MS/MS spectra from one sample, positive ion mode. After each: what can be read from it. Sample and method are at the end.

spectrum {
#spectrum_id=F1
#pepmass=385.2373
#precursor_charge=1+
peak_mz = 81.0705, i = 6, id = C6H9+
peak_mz = 95.0860, i = 9, id = C7H11+
peak_mz = 115.0869, i = 6
peak_mz = 125.0963, i = 7, id = C8H13O+
peak_mz = 160.0969, i = 13
peak_mz = 268.2631, i = 8
peak_mz = 300.1364, i = 15, id = C18H20O4+•
peak_mz = 301.1446, i = 57, id = C18H21O4+ loss of C6H12
peak_mz = 302.1499, i = 14
peak_mz = 385.2384, i = 100, id = precursor
}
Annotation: Tentative composition C24H33O4+. This ion alone may not settle the call. It comes off at 4.8 min.

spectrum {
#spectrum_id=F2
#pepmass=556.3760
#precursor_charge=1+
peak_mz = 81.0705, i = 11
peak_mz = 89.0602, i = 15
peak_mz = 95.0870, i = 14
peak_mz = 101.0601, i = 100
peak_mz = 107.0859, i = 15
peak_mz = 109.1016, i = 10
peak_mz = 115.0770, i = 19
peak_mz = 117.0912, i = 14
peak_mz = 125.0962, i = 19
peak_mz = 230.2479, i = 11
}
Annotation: Fragments with one fitting formula: 125.0962 C8H13O+, 117.0912 C6H13O2+, 109.1016 C8H13+, 107.0859 C8H11+, 101.0601 C5H9O2+, 89.0602 C4H9O2+, 81.0705 C6H9+. No confident formula. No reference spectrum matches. It comes off at 4.8 min.

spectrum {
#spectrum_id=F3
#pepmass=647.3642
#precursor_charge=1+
peak_mz = 81.0705, i = 24, id = C6H9+
peak_mz = 83.0861, i = 24, id = C6H11+
peak_mz = 89.0602, i = 42, id = C4H9O2+
peak_mz = 97.1017, i = 30, id = C7H13+
peak_mz = 107.0858, i = 26, id = C8H11+
peak_mz = 125.0963, i = 74, id = C8H13O+
peak_mz = 133.1012, i = 36
peak_mz = 151.1119, i = 28, id = C10H15O+
peak_mz = 189.1122, i = 58, id = C9H17O4+
peak_mz = 227.1275, i = 100, id = C12H19O4+
}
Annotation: Tentative composition C32H55O13+. It comes off at 4.8 min.

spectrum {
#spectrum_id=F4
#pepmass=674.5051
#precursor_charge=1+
peak_mz = 89.0602, i = 3
peak_mz = 99.0809, i = 5, id = C6H11O+
peak_mz = 101.0965, i = 4
peak_mz = 115.0756, i = 13, id = C6H11O2+
peak_mz = 117.0912, i = 100, id = C6H13O2+
peak_mz = 118.0945, i = 7
peak_mz = 175.1328, i = 40, id = C9H19O3+
peak_mz = 176.1362, i = 4
peak_mz = 233.1746, i = 13, id = C12H25O4+
peak_mz = 447.3465, i = 5
}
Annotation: Likely PPG (11), CC(O)COC(C)COC(C)COC(C)COC(C)COC(C)COC(C)COC(C)COC(C)COC(C)COC(C)CO (C33H68O12, [M+NH4]+). It comes off at 4.8 min.
Chance of each structure for C33H68O12 [M+NH4]+: PPG (11), CC(O)COC(C)COC(C)COC(C)COC(C)COC(C)COC(C)COC(C)COC(C)COC(C)COC(C)CO, p=0.71; other, p=0.29

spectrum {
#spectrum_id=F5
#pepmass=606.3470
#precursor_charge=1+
peak_mz = 83.0861, i = 25, id = C6H11+
peak_mz = 97.1016, i = 29, id = C7H13+
peak_mz = 125.0962, i = 49, id = C8H13O+
peak_mz = 189.1121, i = 53, id = C9H17O4+
peak_mz = 213.1120, i = 44, id = C11H17O4+
peak_mz = 227.1276, i = 100, id = C12H19O4+
peak_mz = 383.2061, i = 40, id = C20H31O7+
peak_mz = 401.2167, i = 54, id = C20H33O8+
peak_mz = 415.2323, i = 26, id = C21H35O8+
peak_mz = 553.2999, i = 24, id = C29H45O10+ loss of 2 H2O + NH3
}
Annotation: Tentative composition C29H52NO12+. It comes off at 4.8 min.

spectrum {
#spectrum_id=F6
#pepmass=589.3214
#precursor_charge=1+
peak_mz = 83.0861, i = 29, id = C6H11+
peak_mz = 97.1016, i = 35, id = C7H13+
peak_mz = 125.0962, i = 58, id = C8H13O+
peak_mz = 175.0965, i = 27, id = C8H15O4+
peak_mz = 189.1121, i = 61, id = C9H17O4+
peak_mz = 213.1120, i = 41, id = C11H17O4+
peak_mz = 227.1276, i = 100, id = C12H19O4+
peak_mz = 245.1380, i = 20, id = C12H21O5+
peak_mz = 383.2061, i = 32, id = C20H31O7+
peak_mz = 401.2167, i = 38, id = C20H33O8+
}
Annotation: Tentative composition C29H49O12+. It comes off at 4.8 min.

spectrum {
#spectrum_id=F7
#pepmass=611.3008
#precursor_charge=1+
peak_mz = 89.0602, i = 6, id = C4H9O2+
peak_mz = 125.0979, i = 8
peak_mz = 197.0784, i = 8, id = C8H14NaO4+
peak_mz = 211.0941, i = 17, id = C9H16NaO4+
peak_mz = 213.1125, i = 5, id = C11H17O4+
peak_mz = 227.1312, i = 9
peak_mz = 423.1980, i = 21, id = C20H32NaO8+
peak_mz = 424.2008, i = 6
peak_mz = 437.2139, i = 11, id = C21H34NaO8+
peak_mz = 611.3019, i = 100, id = precursor
}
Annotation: Tentative composition C29H48NaO12+. It comes off at 4.8 min.

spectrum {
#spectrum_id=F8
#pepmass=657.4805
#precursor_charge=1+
peak_mz = 99.0809, i = 6, id = C6H11O+
peak_mz = 101.0966, i = 5, id = C6H13O+
peak_mz = 115.0758, i = 16, id = C6H11O2+
peak_mz = 117.0913, i = 100, id = C6H13O2+
peak_mz = 118.0947, i = 6
peak_mz = 125.0963, i = 7, id = C8H13O+
peak_mz = 175.1329, i = 31, id = C9H19O3+
peak_mz = 227.1313, i = 8
peak_mz = 233.1745, i = 8, id = C12H25O4+
peak_mz = 447.3468, i = 7
}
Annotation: Likely PPG (11), CC(O)COC(C)COC(C)COC(C)COC(C)COC(C)COC(C)COC(C)COC(C)COC(C)COC(C)CO (C33H68O12, [M+H]+). A better scan would help confirm this. It comes off at 4.8 min.
Chance of each structure for C33H68O12 [M+H]+: PPG (11), CC(O)COC(C)COC(C)COC(C)COC(C)COC(C)COC(C)COC(C)COC(C)COC(C)COC(C)CO, p=0.78; other, p=0.22

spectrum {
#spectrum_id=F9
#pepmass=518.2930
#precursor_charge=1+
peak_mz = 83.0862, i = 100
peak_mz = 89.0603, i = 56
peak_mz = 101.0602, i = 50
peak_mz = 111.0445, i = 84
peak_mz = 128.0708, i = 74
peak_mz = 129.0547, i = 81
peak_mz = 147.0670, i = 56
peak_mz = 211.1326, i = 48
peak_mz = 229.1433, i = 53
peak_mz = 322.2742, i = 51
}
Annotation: Fragments with one fitting formula: 129.0547 C6H9O3+, 128.0708 C6H10NO2+, 111.0445 C6H7O2+, 101.0602 C5H9O2+, 89.0603 C4H9O2+, 83.0862 C6H11+. No confident formula. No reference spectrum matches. It comes off at 4.8 min.

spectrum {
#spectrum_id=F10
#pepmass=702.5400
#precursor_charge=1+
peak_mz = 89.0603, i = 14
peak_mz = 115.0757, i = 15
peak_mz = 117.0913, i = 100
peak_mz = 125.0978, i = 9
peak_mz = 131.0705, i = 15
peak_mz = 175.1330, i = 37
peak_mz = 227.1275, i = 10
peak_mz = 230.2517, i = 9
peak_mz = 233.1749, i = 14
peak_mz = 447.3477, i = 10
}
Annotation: Fragments with one fitting formula: 131.0705 C6H11O3+, 117.0913 C6H13O2+, 115.0757 C6H11O2+, 89.0603 C4H9O2+. Ranked ion formulas (unconfirmed): C39H77NO7P+ (score 0.13, explains 62%). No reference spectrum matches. It comes off at 4.8 min.

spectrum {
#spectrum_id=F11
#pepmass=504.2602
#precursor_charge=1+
peak_mz = 81.0705, i = 7, id = C6H9+
peak_mz = 83.0870, i = 6
peak_mz = 89.0603, i = 6, id = C4H9O2+
peak_mz = 95.0860, i = 6, id = C7H11+
peak_mz = 107.0860, i = 5, id = C8H11+
peak_mz = 224.0260, i = 7
peak_mz = 242.0328, i = 18, id = C6H12NO7S+
peak_mz = 306.2791, i = 100, id = C20H36NO+
peak_mz = 307.2822, i = 29
peak_mz = 317.1731, i = 5
}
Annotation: Tentative composition C24H42NO8S+. It comes off at 4.8 min.
Chance of each structure: CCCCCCCCCCCCCC=CC=CC(=O)NCCOC(=O)CC(C(=O)O)S(=O)(=O)O as [M+H]+, p=0.20; CCCCCCC(O)CC=CCCCCCCCC(=O)NCCOC(=O)C(CC(=O)O)S(=O)(=O)O as [M+H-H2O]+, p=0.03; other, p=0.77

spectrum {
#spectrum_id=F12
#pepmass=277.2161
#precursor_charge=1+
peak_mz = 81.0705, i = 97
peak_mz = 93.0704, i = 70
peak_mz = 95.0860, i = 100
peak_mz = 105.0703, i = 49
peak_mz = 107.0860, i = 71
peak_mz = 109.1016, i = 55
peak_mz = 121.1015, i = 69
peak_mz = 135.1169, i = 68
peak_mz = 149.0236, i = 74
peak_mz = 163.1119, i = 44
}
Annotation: Fragments with one fitting formula: 135.1169 C10H15+, 121.1015 C9H13+, 109.1016 C8H13+, 107.0860 C8H11+, 105.0703 C8H9+, 95.0860 C7H11+, 93.0704 C7H9+, 81.0705 C6H9+. No confident formula. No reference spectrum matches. It comes off at 4.8 min.

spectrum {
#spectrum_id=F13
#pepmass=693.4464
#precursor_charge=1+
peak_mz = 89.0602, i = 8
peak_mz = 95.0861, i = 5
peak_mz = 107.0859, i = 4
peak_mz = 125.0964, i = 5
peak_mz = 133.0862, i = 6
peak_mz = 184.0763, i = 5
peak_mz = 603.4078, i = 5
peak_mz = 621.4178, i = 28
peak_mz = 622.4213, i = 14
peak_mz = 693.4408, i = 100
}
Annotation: Fragments with one fitting formula: 125.0964 C8H13O+, 107.0859 C8H11+, 95.0861 C7H11+, 89.0602 C4H9O2+. No confident formula. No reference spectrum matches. It comes off at 4.8 min.

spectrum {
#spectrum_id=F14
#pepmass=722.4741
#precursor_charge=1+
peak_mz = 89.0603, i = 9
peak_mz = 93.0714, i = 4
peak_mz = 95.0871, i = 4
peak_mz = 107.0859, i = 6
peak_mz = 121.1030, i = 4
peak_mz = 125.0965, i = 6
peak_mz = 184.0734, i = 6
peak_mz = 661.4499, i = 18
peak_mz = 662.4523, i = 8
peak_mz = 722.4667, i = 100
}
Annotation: Fragments with one fitting formula: 125.0965 C8H13O+, 107.0859 C8H11+, 89.0603 C4H9O2+. No confident formula. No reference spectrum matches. It comes off at 4.8 min.

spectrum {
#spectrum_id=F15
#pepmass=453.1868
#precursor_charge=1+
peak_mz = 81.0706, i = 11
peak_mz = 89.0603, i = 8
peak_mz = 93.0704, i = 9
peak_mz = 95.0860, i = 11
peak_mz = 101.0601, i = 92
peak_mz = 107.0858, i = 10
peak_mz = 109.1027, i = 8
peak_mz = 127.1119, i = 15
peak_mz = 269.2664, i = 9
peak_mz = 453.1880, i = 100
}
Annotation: Fragments with one fitting formula: 127.1119 C8H15O+, 107.0858 C8H11+, 101.0601 C5H9O2+, 95.0860 C7H11+, 93.0704 C7H9+, 89.0603 C4H9O2+, 81.0706 C6H9+. Ranked ion formulas (unconfirmed): C21H29N2O9+ (score 0.33, explains 75%). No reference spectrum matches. It comes off at 4.8 min.

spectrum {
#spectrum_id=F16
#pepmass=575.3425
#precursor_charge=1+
peak_mz = 97.1016, i = 61, id = C7H13+
peak_mz = 125.0962, i = 100, id = C8H13O+
peak_mz = 171.1015, i = 20, id = C9H15O3+
peak_mz = 189.1120, i = 98, id = C9H17O4+
peak_mz = 227.1276, i = 89, id = C12H19O4+
peak_mz = 245.1381, i = 25, id = C12H21O5+
peak_mz = 369.2268, i = 41, id = C20H33O6+
peak_mz = 387.2374, i = 48, id = C20H35O7+
peak_mz = 415.2322, i = 28, id = C21H35O8+
peak_mz = 539.3210, i = 22, id = C29H47O9+ loss of 2 H2O
}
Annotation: Tentative composition C29H51O11+. It comes off at 4.8 min.

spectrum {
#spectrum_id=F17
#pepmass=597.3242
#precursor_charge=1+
peak_mz = 97.1016, i = 6, id = C7H13+
peak_mz = 125.0962, i = 9, id = C8H13O+
peak_mz = 183.0994, i = 6, id = C8H16NaO3+
peak_mz = 189.1121, i = 5, id = C9H17O4+
peak_mz = 211.0940, i = 13, id = C9H16NaO4+
peak_mz = 227.1276, i = 10, id = C12H19O4+
peak_mz = 409.2194, i = 21, id = C20H34NaO7+
peak_mz = 410.2228, i = 6
peak_mz = 437.2142, i = 9, id = C21H34NaO8+
peak_mz = 597.3240, i = 100, id = precursor
}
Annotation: Tentative composition C29H50NaO11+. It comes off at 4.8 min.

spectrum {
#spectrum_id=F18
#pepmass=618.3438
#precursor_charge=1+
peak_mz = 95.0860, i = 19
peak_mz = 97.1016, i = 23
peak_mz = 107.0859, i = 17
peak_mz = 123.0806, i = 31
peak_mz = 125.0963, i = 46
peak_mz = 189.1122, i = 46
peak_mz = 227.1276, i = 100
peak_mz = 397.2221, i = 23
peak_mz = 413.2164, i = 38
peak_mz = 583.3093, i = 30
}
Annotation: Mass differences fit H2O + NH3 to 583.3093. Fragments with one fitting formula: 125.0963 C8H13O+, 123.0806 C8H11O+, 107.0859 C8H11+, 97.1016 C7H13+, 95.0860 C7H11+. No confident formula. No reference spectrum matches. It comes off at 4.8 min.

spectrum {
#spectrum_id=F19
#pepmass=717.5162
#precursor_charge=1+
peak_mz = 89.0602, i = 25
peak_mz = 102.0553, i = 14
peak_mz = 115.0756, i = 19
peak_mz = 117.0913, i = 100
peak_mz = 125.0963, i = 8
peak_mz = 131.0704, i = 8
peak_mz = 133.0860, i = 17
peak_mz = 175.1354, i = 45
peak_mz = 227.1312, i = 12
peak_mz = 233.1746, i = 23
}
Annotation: Fragments with one fitting formula: 131.0704 C6H11O3+, 125.0963 C8H13O+, 117.0913 C6H13O2+, 115.0756 C6H11O2+, 102.0553 C4H8NO2+, 89.0602 C4H9O2+. No confident formula. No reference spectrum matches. It comes off at 4.8 min.

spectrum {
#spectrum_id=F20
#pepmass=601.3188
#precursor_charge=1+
peak_mz = 81.0705, i = 29, id = C6H9+
peak_mz = 89.0603, i = 30, id = C4H9O2+
peak_mz = 97.1016, i = 32, id = C7H13+
peak_mz = 107.0871, i = 27
peak_mz = 123.0806, i = 44, id = C8H11O+
peak_mz = 125.0962, i = 71, id = C8H13O+
peak_mz = 153.0909, i = 27, id = C9H13O2+
peak_mz = 189.1120, i = 53, id = C9H17O4+
peak_mz = 227.1276, i = 100, id = C12H19O4+
peak_mz = 413.2167, i = 29, id = C21H33O8+
}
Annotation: Tentative composition C30H49O12+. A better scan would help confirm this. It comes off at 4.8 min.

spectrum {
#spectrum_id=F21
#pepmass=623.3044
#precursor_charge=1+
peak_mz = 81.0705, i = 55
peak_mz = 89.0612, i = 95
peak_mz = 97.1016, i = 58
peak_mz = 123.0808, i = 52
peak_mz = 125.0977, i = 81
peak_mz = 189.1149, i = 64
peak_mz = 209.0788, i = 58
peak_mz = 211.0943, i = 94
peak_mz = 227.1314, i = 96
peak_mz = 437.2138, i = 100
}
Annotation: Tentative composition C30H48NaO12+. This ion alone may not settle the call. It comes off at 4.8 min.

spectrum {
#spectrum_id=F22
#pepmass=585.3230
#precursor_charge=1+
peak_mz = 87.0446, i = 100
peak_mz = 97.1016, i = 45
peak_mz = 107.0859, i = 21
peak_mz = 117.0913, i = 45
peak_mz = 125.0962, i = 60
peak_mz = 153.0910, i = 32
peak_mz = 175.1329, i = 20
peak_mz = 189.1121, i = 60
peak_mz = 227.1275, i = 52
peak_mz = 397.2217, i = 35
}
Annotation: Fragments with one fitting formula: 125.0962 C8H13O+, 117.0913 C6H13O2+, 107.0859 C8H11+, 97.1016 C7H13+, 87.0446 C4H7O2+. No confident formula. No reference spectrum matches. It comes off at 4.9 min.

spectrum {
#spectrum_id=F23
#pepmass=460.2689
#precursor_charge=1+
peak_mz = 107.0859, i = 6, id = C8H11+
peak_mz = 119.0857, i = 100, id = C9H11+
peak_mz = 120.0890, i = 11
peak_mz = 129.0547, i = 3
peak_mz = 133.0648, i = 2
peak_mz = 135.0805, i = 25, id = C9H11O+
peak_mz = 136.0838, i = 3
peak_mz = 147.0652, i = 2
peak_mz = 281.1380, i = 3
peak_mz = 415.2110, i = 6, id = C24H31O6+ loss of C2H7N
}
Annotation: Tentative composition C26H38NO6+. A better scan would help confirm this. It comes off at 4.9 min.

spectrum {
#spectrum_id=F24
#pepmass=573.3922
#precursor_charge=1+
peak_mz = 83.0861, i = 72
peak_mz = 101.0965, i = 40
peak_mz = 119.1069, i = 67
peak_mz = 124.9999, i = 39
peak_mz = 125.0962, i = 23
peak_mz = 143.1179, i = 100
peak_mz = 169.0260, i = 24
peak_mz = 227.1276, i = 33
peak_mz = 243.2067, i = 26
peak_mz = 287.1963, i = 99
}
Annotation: Fragments with one fitting formula: 125.0962 C8H13O+, 119.1069 C6H15O2+, 101.0965 C6H13O+, 83.0861 C6H11+. No confident formula. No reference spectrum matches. It comes off at 4.9 min.

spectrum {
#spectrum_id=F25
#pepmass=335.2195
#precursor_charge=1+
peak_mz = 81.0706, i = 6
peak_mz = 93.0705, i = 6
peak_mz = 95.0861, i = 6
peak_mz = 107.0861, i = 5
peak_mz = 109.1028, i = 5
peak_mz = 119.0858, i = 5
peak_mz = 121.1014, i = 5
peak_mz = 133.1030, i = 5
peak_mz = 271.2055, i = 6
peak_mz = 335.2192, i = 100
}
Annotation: Tentative composition C18H32NaO4+. A better scan would help confirm this. It comes off at 4.9 min.

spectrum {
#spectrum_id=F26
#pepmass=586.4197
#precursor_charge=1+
peak_mz = 87.0446, i = 100, id = C4H7O2+
peak_mz = 89.0602, i = 25, id = C4H9O2+
peak_mz = 95.0861, i = 16, id = C7H11+
peak_mz = 97.1017, i = 20, id = C7H13+
peak_mz = 107.0859, i = 15, id = C8H11+
peak_mz = 117.0913, i = 30, id = C6H13O2+
peak_mz = 125.0962, i = 30, id = C8H13O+
peak_mz = 133.0860, i = 19
peak_mz = 189.1121, i = 24, id = C9H17O4+
peak_mz = 227.1275, i = 32, id = C12H19O4+
}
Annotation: Tentative composition C28H60NO11+. It comes off at 4.9 min.

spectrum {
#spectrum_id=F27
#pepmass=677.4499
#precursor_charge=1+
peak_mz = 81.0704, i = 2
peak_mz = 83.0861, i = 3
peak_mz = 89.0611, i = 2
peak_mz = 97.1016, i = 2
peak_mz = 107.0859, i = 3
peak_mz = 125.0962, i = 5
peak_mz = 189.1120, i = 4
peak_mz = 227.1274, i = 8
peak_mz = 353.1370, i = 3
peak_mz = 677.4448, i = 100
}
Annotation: Fragments with one fitting formula: 125.0962 C8H13O+, 107.0859 C8H11+, 97.1016 C7H13+, 83.0861 C6H11+, 81.0704 C6H9+. No confident formula. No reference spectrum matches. It comes off at 4.9 min.

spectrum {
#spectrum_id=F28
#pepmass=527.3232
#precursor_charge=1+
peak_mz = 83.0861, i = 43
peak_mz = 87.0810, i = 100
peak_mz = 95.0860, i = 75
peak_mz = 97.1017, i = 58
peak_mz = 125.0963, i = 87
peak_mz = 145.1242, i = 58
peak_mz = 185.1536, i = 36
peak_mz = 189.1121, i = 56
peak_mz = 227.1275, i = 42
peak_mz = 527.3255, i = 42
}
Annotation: Fragments with one fitting formula: 125.0963 C8H13O+, 97.1017 C7H13+, 95.0860 C7H11+, 87.0810 C5H11O+, 83.0861 C6H11+. Ranked ion formulas (unconfirmed): C28H47O9+ (score 0.38, explains 74%). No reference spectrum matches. It comes off at 4.9 min.

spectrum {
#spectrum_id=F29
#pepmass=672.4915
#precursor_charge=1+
peak_mz = 97.0653, i = 20, id = C6H9O+
peak_mz = 99.0820, i = 6
peak_mz = 115.0757, i = 100, id = C6H11O2+
peak_mz = 116.0804, i = 7
peak_mz = 117.0913, i = 50, id = C6H13O2+
peak_mz = 148.9879, i = 12
peak_mz = 175.1329, i = 20, id = C9H19O3+
peak_mz = 227.1276, i = 9, id = C12H19O4+
peak_mz = 233.1745, i = 7, id = C12H25O4+
peak_mz = 331.1548, i = 8, id = C19H23O5+
}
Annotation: Ion C33H70NO12+, likely [M+NH4]+ of C33H66O12; structure open. A better scan would help confirm this. It comes off at 4.9 min.
Chance of each structure for C33H66O12 [M+NH4]+: CC(O)COC(C)COC(C)COC(C)COC(C)COC(C)COC(C)COC(C)COC(C)COC(C)COCC1CO1 (in silico), p=0.11; other, p=0.89

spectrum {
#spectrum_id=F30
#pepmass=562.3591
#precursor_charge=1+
peak_mz = 83.0860, i = 45, id = C6H11+
peak_mz = 95.0860, i = 70, id = C7H11+
peak_mz = 97.1015, i = 44, id = C7H13+
peak_mz = 109.1015, i = 34, id = C8H13+
peak_mz = 125.0963, i = 100, id = C8H13O+
peak_mz = 189.1122, i = 78, id = C9H17O4+
peak_mz = 227.1275, i = 73, id = C12H19O4+
peak_mz = 369.2272, i = 36, id = C20H33O6+
peak_mz = 385.2220, i = 60, id = C20H33O7+
peak_mz = 527.3207, i = 56, id = C28H47O9+ loss of H2O + NH3
}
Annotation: Tentative composition C28H52NO10+. It comes off at 4.9 min.

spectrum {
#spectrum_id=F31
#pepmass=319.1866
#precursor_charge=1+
peak_mz = 81.0705, i = 19, id = C6H9+
peak_mz = 83.0497, i = 33, id = C5H7O+
peak_mz = 83.0861, i = 17, id = C6H11+
peak_mz = 84.0450, i = 74, id = C4H6NO+
peak_mz = 86.0606, i = 28, id = C4H8NO+
peak_mz = 107.0859, i = 32, id = C8H11+
peak_mz = 122.1092, i = 36
peak_mz = 123.1171, i = 100, id = C9H15+
peak_mz = 125.0963, i = 59, id = C8H13O+
peak_mz = 170.1175, i = 29, id = C9H16NO2+
}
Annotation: Ion C14H27N2O6+, likely [M+NH4]+ of C14H23NO6; structure open. This ion alone may not settle the call. It comes off at 4.9 min.

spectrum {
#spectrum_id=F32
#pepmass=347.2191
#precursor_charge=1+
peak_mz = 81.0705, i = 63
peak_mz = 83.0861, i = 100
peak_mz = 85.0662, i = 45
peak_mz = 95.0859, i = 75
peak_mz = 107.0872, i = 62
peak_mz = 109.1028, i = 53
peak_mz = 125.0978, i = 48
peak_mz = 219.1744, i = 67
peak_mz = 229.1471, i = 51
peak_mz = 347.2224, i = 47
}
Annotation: Ion formula C19H32NaO4+; adduct and structure open. This ion alone may not settle the call. Much of the strong signal is not assigned to this ion. It comes off at 5.0 min.

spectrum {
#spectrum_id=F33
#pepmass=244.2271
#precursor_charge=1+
peak_mz = 81.0705, i = 14, id = C6H9+
peak_mz = 83.0869, i = 13
peak_mz = 85.1026, i = 23
peak_mz = 95.0860, i = 35, id = C7H11+
peak_mz = 109.1015, i = 24, id = C8H13+
peak_mz = 183.1743, i = 13, id = C12H23O+ loss of C2H7NO
peak_mz = 226.2164, i = 28, id = C14H28NO+ loss of H2O
peak_mz = 227.2004, i = 92, id = C14H27O2+ loss of NH3
peak_mz = 228.2039, i = 18
peak_mz = 244.2270, i = 100, id = precursor
}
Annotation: Tentatively N-lauroylethanolamine, CCCCCCCCCCCC(=O)NCCO or a related isomer (C14H29NO2, [M+H]+). It comes off at 5.0 min.
Chance of each structure for C14H29NO2 [M+H]+: N-lauroylethanolamine, CCCCCCCCCCCC(=O)NCCO, p=0.52; N-(3-hydroxypropyl)undecanamide, CCCCCCCCCCC(=O)NCCCO, p=0.11; 2-aminoethyl dodecanoate, CCCCCCCCCCCC(=O)OCCN, p=0.05; other, p=0.32

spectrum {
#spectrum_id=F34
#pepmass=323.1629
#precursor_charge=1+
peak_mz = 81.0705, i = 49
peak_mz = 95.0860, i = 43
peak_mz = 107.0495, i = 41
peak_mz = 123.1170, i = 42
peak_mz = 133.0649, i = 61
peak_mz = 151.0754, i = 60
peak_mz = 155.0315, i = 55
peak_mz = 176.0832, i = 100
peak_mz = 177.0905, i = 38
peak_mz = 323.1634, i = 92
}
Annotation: Fragments with one fitting formula: 123.1170 C9H15+, 107.0495 C7H7O+, 95.0860 C7H11+, 81.0705 C6H9+. Ranked ion formulas (unconfirmed): C21H23O3+ (score 0.20, explains 74%). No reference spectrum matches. It comes off at 5.0 min.

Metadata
Listed for the study as a whole: Homo sapiens, environmental samples
Instrument: Orbitrap (Q-Exactive)
Study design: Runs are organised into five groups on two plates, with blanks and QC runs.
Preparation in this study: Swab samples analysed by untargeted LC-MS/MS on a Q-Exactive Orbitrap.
Material: swab
MassIVE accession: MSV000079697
